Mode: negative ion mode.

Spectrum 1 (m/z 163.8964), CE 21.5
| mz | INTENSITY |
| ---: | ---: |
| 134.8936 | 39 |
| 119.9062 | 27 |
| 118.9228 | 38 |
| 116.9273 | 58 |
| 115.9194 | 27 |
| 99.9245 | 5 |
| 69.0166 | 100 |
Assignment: Reads as inorganic or metal-containing ion. (p = 0.80). Retention time: 216 s.

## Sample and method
Sample origin: Solanum lycopersicum
Mass spectrometer: Thermo Q Exactive Plus Orbitrap
Extract: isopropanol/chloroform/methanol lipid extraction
Strain: Moneymaker
Method: C30 reversed phase, negative mode
Treatment: hypoxia (48 h waterlogging)
Material: roots
Sample: chromatography: Reversed phase; Thermo Accucore C30 (150 x 2.1mm,2.6um)
Dataset: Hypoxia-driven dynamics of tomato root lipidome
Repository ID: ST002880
